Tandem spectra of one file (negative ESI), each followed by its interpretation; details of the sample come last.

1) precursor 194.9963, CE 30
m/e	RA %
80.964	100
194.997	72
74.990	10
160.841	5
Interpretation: Reads as inorganic or metal-containing ion. Confidence 0.80. RT 4.8 min.

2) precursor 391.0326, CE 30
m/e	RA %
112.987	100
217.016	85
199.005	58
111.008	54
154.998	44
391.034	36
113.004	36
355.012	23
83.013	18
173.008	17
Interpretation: Fragments with one fitting formula: 111.008 C5H3O3-. Formula: undetermined. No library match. RT 4.7 min.

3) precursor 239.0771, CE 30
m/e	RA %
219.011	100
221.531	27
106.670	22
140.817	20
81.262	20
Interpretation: Best ion formula, uncertain: C8H15O8-. A better scan would help confirm this. Much of the strong signal is not assigned to this ion. RT 4.7 min.

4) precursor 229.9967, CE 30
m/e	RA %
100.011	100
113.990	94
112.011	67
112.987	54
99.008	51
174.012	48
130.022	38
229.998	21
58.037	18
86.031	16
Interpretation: Fragments with one fitting formula: 99.008 C4H3O3-. Formula: undetermined. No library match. RT 4.7 min.

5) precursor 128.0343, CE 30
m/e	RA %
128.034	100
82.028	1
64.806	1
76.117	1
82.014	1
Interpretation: Best ion formula, uncertain: C5H6NO3-. A better scan would help confirm this. RT 4.7 min.

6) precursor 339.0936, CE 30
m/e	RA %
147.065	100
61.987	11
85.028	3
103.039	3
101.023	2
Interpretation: Candidate ion formulas, none certain: C13H15N4O7- 0.26. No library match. RT 4.8 min.

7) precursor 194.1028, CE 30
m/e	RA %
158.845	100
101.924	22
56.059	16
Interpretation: Best ion formula, uncertain: C7H16NO5-. Much of the strong signal is not assigned to this ion. RT 4.8 min.

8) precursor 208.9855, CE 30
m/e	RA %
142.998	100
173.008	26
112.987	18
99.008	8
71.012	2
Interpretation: [M+Cl]- of C6H6O6; best candidate, uncertain: Dehydroascorbic acid, O=C1OC(C(O)CO)C(=O)C1=O. Confidence 0.53. RT 4.7 min.
Structure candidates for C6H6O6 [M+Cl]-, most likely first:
- Dehydroascorbic acid, O=C1OC(C(O)CO)C(=O)C1=O (0.53)
- not listed (0.47)
Annotated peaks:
- m/z 99.008 C4H3O3- loss of C2H3ClO3
- m/z 112.987 C4HO4- loss of C2H5ClO2
- m/z 142.998 C5H3O5- loss of CH3ClO
- m/z 173.008 C6H5O6- loss of HCl

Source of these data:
Organism or sample type: Arabidopsis thaliana
MS platform: Thermo Q Exactive HF hybrid Orbitrap
Sample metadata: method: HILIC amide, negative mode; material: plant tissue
Title: Arabidopsis Nit1 knockout metabolomics
